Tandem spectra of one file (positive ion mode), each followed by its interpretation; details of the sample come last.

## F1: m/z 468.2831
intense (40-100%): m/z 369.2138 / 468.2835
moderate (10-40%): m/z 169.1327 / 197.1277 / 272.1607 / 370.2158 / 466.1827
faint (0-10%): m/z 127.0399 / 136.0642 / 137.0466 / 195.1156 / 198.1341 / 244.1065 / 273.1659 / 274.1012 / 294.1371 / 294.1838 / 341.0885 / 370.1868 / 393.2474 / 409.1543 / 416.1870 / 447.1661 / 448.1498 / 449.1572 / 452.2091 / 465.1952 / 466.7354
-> Low-mass fragments fit 127.0399 C6H7O3+. Observed at 201 s.

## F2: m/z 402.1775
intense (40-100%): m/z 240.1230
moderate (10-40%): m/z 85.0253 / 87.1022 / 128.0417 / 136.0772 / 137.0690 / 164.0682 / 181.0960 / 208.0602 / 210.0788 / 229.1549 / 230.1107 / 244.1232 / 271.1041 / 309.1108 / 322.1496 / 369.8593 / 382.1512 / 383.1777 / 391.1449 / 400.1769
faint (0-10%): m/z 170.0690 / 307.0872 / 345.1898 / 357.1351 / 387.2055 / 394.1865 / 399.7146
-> Best ion formula, uncertain: C18H28NO9+. This scan alone may not settle the call. Observed at 202 s.

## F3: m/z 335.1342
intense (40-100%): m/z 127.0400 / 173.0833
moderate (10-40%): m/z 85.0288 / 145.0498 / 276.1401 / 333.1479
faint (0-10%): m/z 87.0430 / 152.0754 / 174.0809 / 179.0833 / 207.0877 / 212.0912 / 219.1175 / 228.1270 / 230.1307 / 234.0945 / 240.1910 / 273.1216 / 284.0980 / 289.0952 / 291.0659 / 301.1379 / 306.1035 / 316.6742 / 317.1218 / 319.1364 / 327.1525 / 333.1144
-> Precursor loses C6H10O5 to 173.0833. Low-mass fragments fit 127.0400 C6H7O3+, 85.0288 C4H5O2+. Observed at 202 s.

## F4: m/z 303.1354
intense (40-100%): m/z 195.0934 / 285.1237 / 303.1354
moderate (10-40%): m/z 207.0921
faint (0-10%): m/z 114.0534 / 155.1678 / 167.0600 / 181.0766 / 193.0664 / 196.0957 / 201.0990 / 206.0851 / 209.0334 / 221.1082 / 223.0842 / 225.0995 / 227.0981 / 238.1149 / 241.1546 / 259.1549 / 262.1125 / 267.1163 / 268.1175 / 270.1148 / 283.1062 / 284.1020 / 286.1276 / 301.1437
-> [M+H]+ of C16H18N2O4; best candidate, uncertain: Aspergillspin B, OCC(O)C(O)CC(O)c1nccc2c1[nH]c1ccccc12. Likely class: Harmala alkaloids. Observed at 204 s.
Assigned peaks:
  167.0600 C11H7N2+
  181.0766 C12H9N2+
  195.0934 C13H11N2+
  206.0851 C14H10N2+•
  207.0921 C14H11N2+ (loss of C2H8O4)
  221.1082 C15H13N2+ (loss of CH6O4)
  285.1237 C16H17N2O3+ (loss of H2O)
  303.1354 precursor
Chance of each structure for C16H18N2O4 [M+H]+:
  Aspergillspin B, OCC(O)C(O)CC(O)c1nccc2c1[nH]c1ccccc12 (59%)
  something else (41%)

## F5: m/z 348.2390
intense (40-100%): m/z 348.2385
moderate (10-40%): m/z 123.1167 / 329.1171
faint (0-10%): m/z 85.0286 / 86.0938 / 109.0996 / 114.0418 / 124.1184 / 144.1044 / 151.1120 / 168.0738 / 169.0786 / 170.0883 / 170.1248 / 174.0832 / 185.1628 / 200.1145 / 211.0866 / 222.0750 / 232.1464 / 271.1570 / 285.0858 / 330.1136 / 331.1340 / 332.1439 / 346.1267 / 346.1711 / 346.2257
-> Low-mass fragments fit 123.1167 C9H15+, 85.0286 C4H5O2+. Observed at 205 s.

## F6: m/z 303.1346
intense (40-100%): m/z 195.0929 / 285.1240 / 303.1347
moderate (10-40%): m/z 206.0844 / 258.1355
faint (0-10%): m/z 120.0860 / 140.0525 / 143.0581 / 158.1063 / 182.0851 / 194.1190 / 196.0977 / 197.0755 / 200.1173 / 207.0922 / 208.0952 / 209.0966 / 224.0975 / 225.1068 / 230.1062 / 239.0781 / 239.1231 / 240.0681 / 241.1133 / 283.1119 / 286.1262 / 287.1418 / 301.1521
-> [M+H]+ of C16H18N2O4; best candidate, uncertain: Aspergillspin B, OCC(O)C(O)CC(O)c1nccc2c1[nH]c1ccccc12. Likely class: Harmala alkaloids. Observed at 206 s.
Assigned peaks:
  194.1190 C11H16NO2+
  195.0929 C13H11N2+
  206.0844 C14H10N2+•
  207.0922 C14H11N2+ (loss of C2H8O4)
  258.1355 C15H18N2O2+•
  285.1240 C16H17N2O3+ (loss of H2O)
  303.1347 precursor
Chance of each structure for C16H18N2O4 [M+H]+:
  Aspergillspin B, OCC(O)C(O)CC(O)c1nccc2c1[nH]c1ccccc12 (59%)
  something else (41%)

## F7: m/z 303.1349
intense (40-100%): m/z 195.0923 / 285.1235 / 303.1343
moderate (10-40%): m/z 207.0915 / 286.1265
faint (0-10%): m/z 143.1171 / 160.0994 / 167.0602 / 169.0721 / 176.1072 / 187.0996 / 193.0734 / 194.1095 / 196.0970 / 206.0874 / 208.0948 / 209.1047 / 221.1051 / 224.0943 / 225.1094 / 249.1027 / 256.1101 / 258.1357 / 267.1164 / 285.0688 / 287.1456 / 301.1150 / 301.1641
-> [M+H]+ of C16H18N2O4; best candidate, uncertain: Aspergillspin B, OCC(O)C(O)CC(O)c1nccc2c1[nH]c1ccccc12. Likely class: Harmala alkaloids. Observed at 207 s.
Assigned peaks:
  195.0923 C13H11N2+
  207.0915 C14H11N2+ (loss of C2H8O4)
  285.1235 C16H17N2O3+ (loss of H2O)
  303.1343 precursor
Chance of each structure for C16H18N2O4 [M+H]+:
  Aspergillspin B, OCC(O)C(O)CC(O)c1nccc2c1[nH]c1ccccc12 (60%)
  something else (40%)

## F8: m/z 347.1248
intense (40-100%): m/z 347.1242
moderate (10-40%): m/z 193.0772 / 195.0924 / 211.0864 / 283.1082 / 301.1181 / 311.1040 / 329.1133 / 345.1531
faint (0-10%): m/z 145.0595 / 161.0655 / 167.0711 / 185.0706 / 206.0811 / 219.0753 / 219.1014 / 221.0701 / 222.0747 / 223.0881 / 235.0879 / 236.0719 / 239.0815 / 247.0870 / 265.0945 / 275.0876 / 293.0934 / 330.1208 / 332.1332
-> C17H19N2O6+; most likely C17H18N2O6 as [M+H]+. No structure assigned. This scan alone may not settle the call. Observed at 207 s.
Assigned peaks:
  167.0711 C9H11O3+
  185.0706 C11H9N2O+
  193.0772 C13H9N2+
  195.0924 C13H11N2+
  206.0811 C11H12NO3+
  211.0864 C13H11N2O+
  219.0753 C11H11N2O3+
  219.1014 C13H15O3+
  221.0701 C14H9N2O+
  223.0881 C14H11N2O+
  235.0879 C15H11N2O+
  236.0719 C15H10NO2+
  239.0815 C14H11N2O2+
  247.0870 C16H11N2O+
  265.0945 C13H15NO5+•
  283.1082 C16H15N2O3+ (loss of CH2O2 + H2O)
  293.0934 C17H13N2O3+ (loss of 3 H2O)
  301.1181 C16H17N2O4+ (loss of CH2O2)
  311.1040 C17H15N2O4+ (loss of 2 H2O)
  329.1133 C17H17N2O5+ (loss of H2O)
  330.1208 C17H18N2O5+•
  347.1242 precursor
Chance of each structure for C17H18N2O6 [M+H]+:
  Nifedipine, COC(=O)C1=C(C)NC(C)=C(C(=O)OC)C1c1ccccc1[N+](=O)[O-] (16%)
  something else (84%)

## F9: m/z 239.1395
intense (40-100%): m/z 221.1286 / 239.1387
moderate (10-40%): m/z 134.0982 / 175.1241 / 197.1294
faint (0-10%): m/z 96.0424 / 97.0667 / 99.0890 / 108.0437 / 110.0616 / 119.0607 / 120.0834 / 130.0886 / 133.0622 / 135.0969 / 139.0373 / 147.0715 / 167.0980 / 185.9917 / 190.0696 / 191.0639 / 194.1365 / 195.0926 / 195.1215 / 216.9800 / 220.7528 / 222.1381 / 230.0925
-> Best ion formula, uncertain: C12H19N2O3+. Observed at 209 s.
Assigned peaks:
  108.0437 C6H6NO+
  110.0616 C6H8NO+
  119.0607 C7H7N2+
  133.0622 C4H9N2O3+
  175.1241 C11H15N2+ (loss of CH2O2 + H2O)
  197.1294 C10H17N2O2+ (loss of C2H2O)
  221.1286 C12H17N2O2+ (loss of H2O)
  239.1387 precursor

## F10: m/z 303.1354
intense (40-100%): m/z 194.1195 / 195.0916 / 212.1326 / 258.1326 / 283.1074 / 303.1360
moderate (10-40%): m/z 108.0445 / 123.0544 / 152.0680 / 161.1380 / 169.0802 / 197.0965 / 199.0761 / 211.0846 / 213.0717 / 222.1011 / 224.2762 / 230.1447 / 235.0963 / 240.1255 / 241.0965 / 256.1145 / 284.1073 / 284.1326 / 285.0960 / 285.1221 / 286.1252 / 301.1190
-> Best ion formula, uncertain: C16H19N2O4+. This scan alone may not settle the call. Observed at 209 s.

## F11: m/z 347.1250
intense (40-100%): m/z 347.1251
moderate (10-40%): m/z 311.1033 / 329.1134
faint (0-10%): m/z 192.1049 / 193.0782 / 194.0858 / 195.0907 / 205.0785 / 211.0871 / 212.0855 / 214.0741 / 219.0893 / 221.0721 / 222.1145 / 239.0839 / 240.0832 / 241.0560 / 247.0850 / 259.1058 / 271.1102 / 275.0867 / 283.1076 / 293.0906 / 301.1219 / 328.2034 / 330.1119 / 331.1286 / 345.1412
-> C17H19N2O6+; most likely C17H18N2O6 as [M+H]+. No structure assigned. Observed at 210 s.
Assigned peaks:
  194.0858 C13H10N2+•
  195.0907 C13H11N2+
  211.0871 C13H11N2O+
  219.0893 C12H13NO3+•
  221.0721 C14H9N2O+
  222.1145 C12H16NO3+
  239.0839 C14H11N2O2+
  247.0850 C13H13NO4+•
  271.1102 C15H15N2O3+ (loss of C2H4O3)
  283.1076 C16H15N2O3+ (loss of CH2O2 + H2O)
  311.1033 C17H15N2O4+ (loss of 2 H2O)
  329.1134 C17H17N2O5+ (loss of H2O)
  347.1251 precursor
Chance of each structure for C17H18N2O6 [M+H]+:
  Nifedipine, COC(=O)C1=C(C)NC(C)=C(C(=O)OC)C1c1ccccc1[N+](=O)[O-] (15%)
  something else (85%)

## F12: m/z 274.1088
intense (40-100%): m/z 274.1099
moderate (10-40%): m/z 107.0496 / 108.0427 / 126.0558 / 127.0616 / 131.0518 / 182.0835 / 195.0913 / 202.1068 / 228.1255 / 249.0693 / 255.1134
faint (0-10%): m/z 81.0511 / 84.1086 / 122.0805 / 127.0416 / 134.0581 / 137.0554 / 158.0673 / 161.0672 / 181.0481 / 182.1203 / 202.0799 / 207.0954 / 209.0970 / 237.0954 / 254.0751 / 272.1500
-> Best ion formula, uncertain: C15H16NO4+. This scan alone may not settle the call. Observed at 210 s.

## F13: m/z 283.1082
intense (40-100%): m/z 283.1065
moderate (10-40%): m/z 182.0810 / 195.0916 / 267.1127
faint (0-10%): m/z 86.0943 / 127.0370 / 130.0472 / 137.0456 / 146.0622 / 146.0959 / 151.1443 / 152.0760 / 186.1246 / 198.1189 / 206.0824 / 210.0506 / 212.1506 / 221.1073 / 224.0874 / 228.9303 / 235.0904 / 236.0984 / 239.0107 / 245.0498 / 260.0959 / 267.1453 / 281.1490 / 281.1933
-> C16H15N2O3+; most likely C16H14N2O3 as [M+H]+. No structure assigned. Observed at 210 s.

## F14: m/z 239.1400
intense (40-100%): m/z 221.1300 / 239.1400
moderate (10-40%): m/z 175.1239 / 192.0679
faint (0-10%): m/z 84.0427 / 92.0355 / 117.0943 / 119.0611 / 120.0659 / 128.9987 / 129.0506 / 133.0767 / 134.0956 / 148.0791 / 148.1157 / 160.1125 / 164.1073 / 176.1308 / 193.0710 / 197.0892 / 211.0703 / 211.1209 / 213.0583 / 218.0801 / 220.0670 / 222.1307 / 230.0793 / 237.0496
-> C12H19N2O3+; most likely C12H18N2O3 as [M+H]+. No structure assigned. Observed at 211 s.
Assigned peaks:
  119.0611 C7H7N2+
  133.0767 C8H9N2+
  134.0956 C9H12N+
  175.1239 C11H15N2+ (loss of CH2O2 + H2O)
  221.1300 C12H17N2O2+ (loss of H2O)
  239.1400 precursor

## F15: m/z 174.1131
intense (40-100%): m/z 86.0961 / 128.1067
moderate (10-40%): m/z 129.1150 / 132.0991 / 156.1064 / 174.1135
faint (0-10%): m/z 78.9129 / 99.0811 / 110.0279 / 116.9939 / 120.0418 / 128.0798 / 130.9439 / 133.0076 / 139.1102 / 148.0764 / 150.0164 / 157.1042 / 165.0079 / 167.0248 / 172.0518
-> C8H16NO3+; most likely C8H15NO3 as [M+H]+. No structure assigned. This scan alone may not settle the call. Observed at 211 s.
Assigned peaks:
  86.0961 C5H12N+ (loss of C3H4O3)
  99.0811 C6H11O+ (loss of C2H5NO2)
  128.1067 C7H14NO+ (loss of CH2O2)
  174.1135 precursor
Chance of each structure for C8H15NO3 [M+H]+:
  N-acetyl-l-leucine, CC(=O)NC(CC(C)C)C(=O)O (42%)
  N-Acetyl-allo-isoleucine, CCC(C)C(NC(C)=O)C(=O)O (8%)
  N-acetyl-d-norleucine, CCCCC(NC(C)=O)C(=O)O (3%)
  something else (47%)

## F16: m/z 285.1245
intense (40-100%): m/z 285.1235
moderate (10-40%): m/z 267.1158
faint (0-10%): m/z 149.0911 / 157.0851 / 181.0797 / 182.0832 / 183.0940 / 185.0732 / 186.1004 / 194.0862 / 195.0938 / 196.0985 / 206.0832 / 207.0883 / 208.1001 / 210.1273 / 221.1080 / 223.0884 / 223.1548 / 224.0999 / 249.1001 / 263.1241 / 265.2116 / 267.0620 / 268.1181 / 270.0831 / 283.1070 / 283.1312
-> Best ion formula, uncertain: C16H17N2O3+. This scan alone may not settle the call. Observed at 211 s.

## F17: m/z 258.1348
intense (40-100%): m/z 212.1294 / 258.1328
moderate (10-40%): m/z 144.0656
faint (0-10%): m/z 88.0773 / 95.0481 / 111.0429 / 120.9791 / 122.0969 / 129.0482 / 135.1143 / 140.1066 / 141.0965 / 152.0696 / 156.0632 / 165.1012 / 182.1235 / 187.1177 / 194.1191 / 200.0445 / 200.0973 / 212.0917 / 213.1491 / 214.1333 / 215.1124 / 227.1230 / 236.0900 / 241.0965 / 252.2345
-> C12H20NO5+; most likely C12H19NO5 as [M+H]+. No structure assigned. Observed at 211 s.
Assigned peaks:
  95.0481 C6H7O+
  122.0969 C8H12N+
  140.1066 C8H14NO+
  144.0656 C6H10NO3+
  194.1191 C11H16NO2+ (loss of CH2O2 + H2O)
  212.0917 C10H14NO4+ (loss of C2H6O)
  212.1294 C11H18NO3+ (loss of CH2O2)
  258.1328 precursor

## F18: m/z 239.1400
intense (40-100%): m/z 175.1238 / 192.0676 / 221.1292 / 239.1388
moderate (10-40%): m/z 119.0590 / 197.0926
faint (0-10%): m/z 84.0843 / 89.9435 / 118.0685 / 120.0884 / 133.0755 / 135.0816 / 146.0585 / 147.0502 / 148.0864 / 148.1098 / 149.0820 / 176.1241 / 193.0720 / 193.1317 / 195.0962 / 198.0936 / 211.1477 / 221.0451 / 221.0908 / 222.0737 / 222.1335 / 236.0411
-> Best ion formula, uncertain: C12H19N2O3+. Observed at 212 s.
Assigned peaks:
  133.0755 C8H9N2+
  175.1238 C11H15N2+ (loss of CH2O2 + H2O)
  197.0926 C9H13N2O3+ (loss of C3H6)
  221.1292 C12H17N2O2+ (loss of H2O)
  239.1388 precursor

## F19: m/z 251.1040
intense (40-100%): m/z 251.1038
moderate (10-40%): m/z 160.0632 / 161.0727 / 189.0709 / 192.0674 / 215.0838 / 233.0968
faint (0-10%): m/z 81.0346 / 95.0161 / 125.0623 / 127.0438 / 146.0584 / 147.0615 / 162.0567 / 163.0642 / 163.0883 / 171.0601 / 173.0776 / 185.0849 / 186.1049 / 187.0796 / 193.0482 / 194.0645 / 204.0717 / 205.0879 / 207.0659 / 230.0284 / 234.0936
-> Best ion formula, uncertain: C12H15N2O4+. This scan alone may not settle the call. Observed at 213 s.

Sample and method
Source: Mus musculus
Instrument: maXis
Material: liver
Treatment: saline, Streptococcus
Study: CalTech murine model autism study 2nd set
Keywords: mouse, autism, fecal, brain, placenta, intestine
